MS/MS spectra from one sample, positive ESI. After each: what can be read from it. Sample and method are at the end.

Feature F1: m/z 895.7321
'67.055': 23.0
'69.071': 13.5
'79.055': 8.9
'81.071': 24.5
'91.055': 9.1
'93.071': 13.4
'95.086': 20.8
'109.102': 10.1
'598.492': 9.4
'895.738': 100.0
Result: Tentative composition C55H100NaO7+. It comes off at 5.4 min.

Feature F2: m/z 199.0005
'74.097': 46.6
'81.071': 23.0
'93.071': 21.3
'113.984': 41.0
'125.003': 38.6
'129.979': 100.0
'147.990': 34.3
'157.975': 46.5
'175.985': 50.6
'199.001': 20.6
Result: Reads as calcium adduct ion (CaC3H8N2O4Na+). Confidence 0.59. It comes off at 6.2 min.

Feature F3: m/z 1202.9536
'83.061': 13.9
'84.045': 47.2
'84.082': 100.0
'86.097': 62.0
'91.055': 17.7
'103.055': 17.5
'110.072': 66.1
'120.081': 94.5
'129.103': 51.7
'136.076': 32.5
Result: Small ions: 120.081 C8H10N+, 110.072 C5H8N3+, 86.097 C5H12N+, 84.082 C5H10N+, 84.045 C4H6NO+. Possible markers: 120.081 (phenylalanine immonium), 110.072 (histidine immonium), 86.097 (leucine or isoleucine immonium). No formula scored well. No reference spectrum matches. It comes off at 6.0 min.

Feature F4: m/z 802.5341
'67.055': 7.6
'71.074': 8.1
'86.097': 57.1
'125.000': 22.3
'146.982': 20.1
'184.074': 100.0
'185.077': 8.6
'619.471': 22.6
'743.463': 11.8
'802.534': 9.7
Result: Neutral losses: C3H9N to 743.463. Tentative composition C44H78NNaO8P+. Class: Glycerophospholipids. Confidence 0.87. It comes off at 3.8 min.

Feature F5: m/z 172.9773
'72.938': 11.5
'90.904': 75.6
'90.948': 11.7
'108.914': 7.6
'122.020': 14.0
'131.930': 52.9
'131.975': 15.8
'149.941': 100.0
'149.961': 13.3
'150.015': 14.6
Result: Likely inorganic or metal-containing ion. Confidence 0.80. It comes off at 6.7 min.

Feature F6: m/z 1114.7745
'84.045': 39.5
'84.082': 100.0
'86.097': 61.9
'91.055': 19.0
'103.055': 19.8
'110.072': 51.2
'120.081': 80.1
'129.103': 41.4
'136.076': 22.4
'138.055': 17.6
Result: Small ions: 120.081 C8H10N+, 110.072 C5H8N3+, 86.097 C5H12N+, 84.082 C5H10N+, 84.045 C4H6NO+. Possible markers: 120.081 (phenylalanine immonium), 110.072 (histidine immonium), 86.097 (leucine or isoleucine immonium). No formula scored well. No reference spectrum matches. It comes off at 6.0 min.

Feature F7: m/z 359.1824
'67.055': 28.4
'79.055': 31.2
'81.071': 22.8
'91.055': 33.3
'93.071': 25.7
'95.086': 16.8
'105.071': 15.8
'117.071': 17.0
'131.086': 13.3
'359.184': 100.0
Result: Small ions: 93.071 C7H9+, 91.055 C7H7+, 81.071 C6H9+, 79.055 C6H7+, 67.055 C5H7+. Possible markers: 91.055 (benzyl or tropylium). No formula scored well. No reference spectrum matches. It comes off at 2.8 min.

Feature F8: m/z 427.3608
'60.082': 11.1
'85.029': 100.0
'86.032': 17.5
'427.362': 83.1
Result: Tentative composition C25H48NO4+. Class: Fatty Acyls. What was isolated is the M+1 isotope of that ion. Confidence 0.89. It comes off at 3.0 min.

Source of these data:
Species: Mus musculus
MS platform: Q Exactive Plus
This injection: method: C8 reverse phase, positive polarity, ddMS2, Q Exactive Plus; treatment: uninfected control; health: healthy; extract: methanol-water then dichloromethane-methanol; latitude and longitude as deposited: 35.19 N, 97.44 W; material: lung tissue
Dataset: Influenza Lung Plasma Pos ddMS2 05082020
